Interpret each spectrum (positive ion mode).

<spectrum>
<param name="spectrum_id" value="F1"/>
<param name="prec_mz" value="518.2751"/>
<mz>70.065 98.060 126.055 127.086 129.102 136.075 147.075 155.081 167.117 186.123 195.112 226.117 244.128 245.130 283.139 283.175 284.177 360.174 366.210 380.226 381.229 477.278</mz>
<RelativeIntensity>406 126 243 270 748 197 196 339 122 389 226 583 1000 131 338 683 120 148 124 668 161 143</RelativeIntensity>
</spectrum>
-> Small ions: 70.065 C4H8N+. Commonly read as 70.065 (proline immonium), though other structures fit. Retention 2.6 min.

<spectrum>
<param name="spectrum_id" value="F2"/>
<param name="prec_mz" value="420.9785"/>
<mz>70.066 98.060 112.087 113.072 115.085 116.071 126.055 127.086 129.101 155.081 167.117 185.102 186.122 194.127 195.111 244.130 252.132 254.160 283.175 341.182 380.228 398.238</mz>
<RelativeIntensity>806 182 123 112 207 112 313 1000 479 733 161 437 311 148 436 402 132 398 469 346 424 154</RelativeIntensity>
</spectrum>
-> Small ions: 116.071 C5H10NO2+, 113.072 C5H9N2O+, 112.087 C5H10N3+, 70.066 C4H8N+. Commonly read as 70.066 (proline immonium), though other structures fit. Retention 2.7 min.

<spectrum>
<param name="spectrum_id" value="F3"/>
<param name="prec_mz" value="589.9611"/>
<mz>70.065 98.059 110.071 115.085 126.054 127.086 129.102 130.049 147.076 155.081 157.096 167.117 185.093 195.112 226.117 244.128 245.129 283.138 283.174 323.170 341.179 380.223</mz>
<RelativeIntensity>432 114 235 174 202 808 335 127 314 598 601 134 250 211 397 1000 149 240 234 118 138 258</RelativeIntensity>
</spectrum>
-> Small ions: 70.065 C4H8N+. Commonly read as 70.065 (proline immonium), though other structures fit. Retention 2.7 min.

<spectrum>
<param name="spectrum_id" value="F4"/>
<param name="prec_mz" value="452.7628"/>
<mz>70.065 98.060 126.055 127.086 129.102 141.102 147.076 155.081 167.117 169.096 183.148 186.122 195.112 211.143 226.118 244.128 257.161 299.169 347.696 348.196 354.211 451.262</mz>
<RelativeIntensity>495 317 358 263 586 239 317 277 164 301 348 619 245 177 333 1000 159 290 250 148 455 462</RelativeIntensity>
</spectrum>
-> Small ions: 70.065 C4H8N+. Commonly read as 70.065 (proline immonium), though other structures fit. Retention 2.7 min.

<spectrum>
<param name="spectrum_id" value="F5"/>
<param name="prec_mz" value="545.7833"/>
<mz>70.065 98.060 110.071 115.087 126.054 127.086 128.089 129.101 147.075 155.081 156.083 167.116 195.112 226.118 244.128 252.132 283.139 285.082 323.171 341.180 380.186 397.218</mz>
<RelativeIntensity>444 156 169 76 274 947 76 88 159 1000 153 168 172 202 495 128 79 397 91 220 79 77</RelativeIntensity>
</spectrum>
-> Small ions: 115.087 C5H11N2O+, 110.071 C5H8N3+, 70.065 C4H8N+. Commonly read as 110.071 (histidine immonium), 70.065 (proline immonium), though other structures fit. Retention 2.7 min.

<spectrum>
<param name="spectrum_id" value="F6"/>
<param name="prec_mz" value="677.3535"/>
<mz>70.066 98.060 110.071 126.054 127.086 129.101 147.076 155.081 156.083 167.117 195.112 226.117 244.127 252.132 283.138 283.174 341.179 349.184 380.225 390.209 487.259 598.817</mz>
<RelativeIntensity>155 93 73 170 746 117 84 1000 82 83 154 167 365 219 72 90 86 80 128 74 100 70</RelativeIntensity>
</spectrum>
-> Small ions: 110.071 C5H8N3+, 70.066 C4H8N+. Commonly read as 70.066 (proline immonium), though other structures fit. Retention 2.7 min.

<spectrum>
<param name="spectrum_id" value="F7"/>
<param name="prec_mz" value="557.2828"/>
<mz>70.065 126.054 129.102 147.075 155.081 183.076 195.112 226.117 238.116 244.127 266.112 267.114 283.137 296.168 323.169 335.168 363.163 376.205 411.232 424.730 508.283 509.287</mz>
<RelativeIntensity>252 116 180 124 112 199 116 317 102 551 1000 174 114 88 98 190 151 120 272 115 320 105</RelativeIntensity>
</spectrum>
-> Small ions: 70.065 C4H8N+. Commonly read as 70.065 (proline immonium), though other structures fit. Retention 2.7 min.

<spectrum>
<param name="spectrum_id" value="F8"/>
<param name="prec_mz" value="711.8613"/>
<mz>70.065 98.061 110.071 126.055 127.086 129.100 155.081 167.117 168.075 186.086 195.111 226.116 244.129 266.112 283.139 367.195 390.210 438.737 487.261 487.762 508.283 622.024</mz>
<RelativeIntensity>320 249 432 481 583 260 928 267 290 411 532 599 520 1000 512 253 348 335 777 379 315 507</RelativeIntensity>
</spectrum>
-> Small ions: 110.071 C5H8N3+, 98.061 C5H8NO+, 70.065 C4H8N+. Commonly read as 110.071 (histidine immonium), 70.065 (proline immonium), though other structures fit. Retention 2.8 min.

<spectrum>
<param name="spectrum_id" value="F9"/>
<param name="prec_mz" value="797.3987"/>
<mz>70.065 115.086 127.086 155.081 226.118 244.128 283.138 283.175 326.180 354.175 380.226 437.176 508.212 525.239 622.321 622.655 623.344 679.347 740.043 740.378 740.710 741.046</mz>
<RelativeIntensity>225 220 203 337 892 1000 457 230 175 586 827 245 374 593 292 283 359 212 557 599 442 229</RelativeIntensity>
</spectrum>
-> Small ions: 70.065 C4H8N+. Commonly read as 70.065 (proline immonium), though other structures fit. Retention 2.8 min.

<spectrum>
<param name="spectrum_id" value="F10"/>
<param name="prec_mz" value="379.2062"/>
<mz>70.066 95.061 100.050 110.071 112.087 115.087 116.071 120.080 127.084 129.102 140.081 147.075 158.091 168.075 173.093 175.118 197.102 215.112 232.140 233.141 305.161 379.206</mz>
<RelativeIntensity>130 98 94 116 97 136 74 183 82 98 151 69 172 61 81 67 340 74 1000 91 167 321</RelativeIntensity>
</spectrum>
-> Small ions: 116.071 C5H10NO2+, 115.087 C5H11N2O+, 112.087 C5H10N3+, 100.050 C3H6N3O+, 95.061 C5H7N2+, 70.066 C4H8N+. Retention 2.8 min.

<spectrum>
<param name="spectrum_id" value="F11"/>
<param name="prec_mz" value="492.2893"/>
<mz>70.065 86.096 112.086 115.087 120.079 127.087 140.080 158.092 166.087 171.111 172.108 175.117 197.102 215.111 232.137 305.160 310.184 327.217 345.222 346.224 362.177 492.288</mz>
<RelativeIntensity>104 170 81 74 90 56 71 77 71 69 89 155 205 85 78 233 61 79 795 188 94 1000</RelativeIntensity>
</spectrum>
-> Small ions: 115.087 C5H11N2O+, 86.096 C5H12N+, 70.065 C4H8N+. Commonly read as 86.096 (leucine or isoleucine immonium), though other structures fit. Retention 2.8 min.

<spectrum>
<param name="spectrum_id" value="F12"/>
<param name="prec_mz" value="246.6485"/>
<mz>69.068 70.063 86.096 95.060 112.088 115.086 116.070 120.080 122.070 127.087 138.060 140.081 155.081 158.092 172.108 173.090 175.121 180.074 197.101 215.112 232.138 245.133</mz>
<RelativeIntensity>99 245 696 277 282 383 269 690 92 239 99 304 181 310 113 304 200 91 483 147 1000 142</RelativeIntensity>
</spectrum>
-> Unassigned. Retention 2.9 min.

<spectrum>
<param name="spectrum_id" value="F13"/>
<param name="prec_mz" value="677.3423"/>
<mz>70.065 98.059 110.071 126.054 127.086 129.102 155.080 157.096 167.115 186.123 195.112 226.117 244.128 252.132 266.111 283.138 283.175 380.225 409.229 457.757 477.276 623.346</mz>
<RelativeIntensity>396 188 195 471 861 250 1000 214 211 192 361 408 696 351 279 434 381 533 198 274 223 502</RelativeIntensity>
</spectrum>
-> Small ions: 70.065 C4H8N+. Commonly read as 70.065 (proline immonium), though other structures fit. Retention 2.9 min.

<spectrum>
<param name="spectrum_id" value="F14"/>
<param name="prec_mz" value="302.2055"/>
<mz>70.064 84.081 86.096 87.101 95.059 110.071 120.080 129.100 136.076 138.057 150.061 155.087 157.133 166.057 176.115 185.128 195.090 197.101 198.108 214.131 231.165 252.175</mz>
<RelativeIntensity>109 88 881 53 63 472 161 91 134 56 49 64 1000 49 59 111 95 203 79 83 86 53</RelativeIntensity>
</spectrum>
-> Small ions: 110.071 C5H8N3+, 86.096 C5H12N+, 84.081 C5H10N+. Commonly read as 110.071 (histidine immonium), 86.096 (leucine or isoleucine immonium), though other structures fit. Retention 2.9 min.

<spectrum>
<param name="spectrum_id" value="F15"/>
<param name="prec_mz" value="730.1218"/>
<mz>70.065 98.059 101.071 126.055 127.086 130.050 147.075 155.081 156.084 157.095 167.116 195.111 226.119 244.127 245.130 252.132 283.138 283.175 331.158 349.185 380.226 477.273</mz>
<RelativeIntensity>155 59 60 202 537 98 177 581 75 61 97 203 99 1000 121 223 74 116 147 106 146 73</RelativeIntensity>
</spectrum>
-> Small ions: 101.071 C4H9N2O+, 70.065 C4H8N+. Commonly read as 70.065 (proline immonium), though other structures fit. Retention 2.9 min.

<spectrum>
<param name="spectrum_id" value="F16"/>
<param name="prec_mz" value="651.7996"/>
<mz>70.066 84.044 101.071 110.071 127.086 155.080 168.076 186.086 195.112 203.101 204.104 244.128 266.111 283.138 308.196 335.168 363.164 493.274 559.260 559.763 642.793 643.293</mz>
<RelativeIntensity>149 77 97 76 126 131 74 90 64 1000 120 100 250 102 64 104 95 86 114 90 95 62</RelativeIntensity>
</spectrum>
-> Small ions: 101.071 C4H9N2O+, 84.044 C4H6NO+, 70.066 C4H8N+. Retention 2.9 min.

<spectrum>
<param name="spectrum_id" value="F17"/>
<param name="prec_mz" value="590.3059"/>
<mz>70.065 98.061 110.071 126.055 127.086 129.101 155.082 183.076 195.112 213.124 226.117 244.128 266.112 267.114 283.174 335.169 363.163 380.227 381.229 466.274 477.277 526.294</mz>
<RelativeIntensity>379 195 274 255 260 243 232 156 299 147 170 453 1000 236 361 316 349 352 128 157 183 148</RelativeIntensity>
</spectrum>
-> Small ions: 98.061 C5H8NO+, 70.065 C4H8N+. Commonly read as 70.065 (proline immonium), though other structures fit. Retention 2.9 min.

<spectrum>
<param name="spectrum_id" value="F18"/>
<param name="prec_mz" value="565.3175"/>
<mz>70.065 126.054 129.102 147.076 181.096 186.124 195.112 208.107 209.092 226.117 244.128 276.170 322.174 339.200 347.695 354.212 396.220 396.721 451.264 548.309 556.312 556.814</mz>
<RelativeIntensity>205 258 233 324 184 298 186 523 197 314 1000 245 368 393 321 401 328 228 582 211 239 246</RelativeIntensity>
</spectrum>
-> Small ions: 70.065 C4H8N+. Commonly read as 70.065 (proline immonium), though other structures fit. Retention 2.9 min.

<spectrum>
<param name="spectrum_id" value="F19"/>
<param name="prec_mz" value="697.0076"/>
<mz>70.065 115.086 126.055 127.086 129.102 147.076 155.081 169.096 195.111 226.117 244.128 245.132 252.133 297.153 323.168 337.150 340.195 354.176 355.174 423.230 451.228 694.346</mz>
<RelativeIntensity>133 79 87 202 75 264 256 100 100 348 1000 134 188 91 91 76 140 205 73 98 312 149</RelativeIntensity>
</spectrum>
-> Small ions: 70.065 C4H8N+. Retention 2.9 min.

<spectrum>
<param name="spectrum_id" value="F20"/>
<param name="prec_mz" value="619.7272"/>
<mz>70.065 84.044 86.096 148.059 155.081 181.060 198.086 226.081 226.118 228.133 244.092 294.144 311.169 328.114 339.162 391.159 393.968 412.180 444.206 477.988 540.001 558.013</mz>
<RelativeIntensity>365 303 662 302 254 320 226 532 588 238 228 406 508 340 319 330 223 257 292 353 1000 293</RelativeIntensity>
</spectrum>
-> Small ions: 86.096 C5H12N+, 84.044 C4H6NO+, 70.065 C4H8N+. Commonly read as 86.096 (leucine or isoleucine immonium), 84.044 (glutamate or glutamine fragment), 70.065 (proline immonium), though other structures fit. Retention 3.0 min.

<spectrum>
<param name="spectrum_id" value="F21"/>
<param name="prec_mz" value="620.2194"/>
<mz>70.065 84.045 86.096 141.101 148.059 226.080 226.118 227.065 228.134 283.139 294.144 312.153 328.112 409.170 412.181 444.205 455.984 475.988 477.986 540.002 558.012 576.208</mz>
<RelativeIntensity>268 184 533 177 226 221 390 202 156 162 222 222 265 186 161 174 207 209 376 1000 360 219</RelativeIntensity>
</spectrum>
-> Small ions: 86.096 C5H12N+, 84.045 C4H6NO+, 70.065 C4H8N+. Commonly read as 86.096 (leucine or isoleucine immonium), 84.045 (glutamate or glutamine fragment), 70.065 (proline immonium), though other structures fit. Retention 3.0 min.

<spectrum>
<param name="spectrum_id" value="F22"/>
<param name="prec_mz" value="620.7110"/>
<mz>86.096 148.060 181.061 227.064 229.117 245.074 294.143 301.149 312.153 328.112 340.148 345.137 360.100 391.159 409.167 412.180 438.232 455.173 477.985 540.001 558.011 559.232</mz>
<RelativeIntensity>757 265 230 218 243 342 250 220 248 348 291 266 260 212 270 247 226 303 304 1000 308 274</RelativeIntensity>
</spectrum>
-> Small ions: 86.096 C5H12N+. Commonly read as 86.096 (leucine or isoleucine immonium), though other structures fit. Retention 3.1 min.

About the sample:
Organism or sample type: Homo sapiens
Instrument: maXis
This injection: material: saliva; time: time point 7; extract: methanol
Study: SEED - Saliva Metabolomics
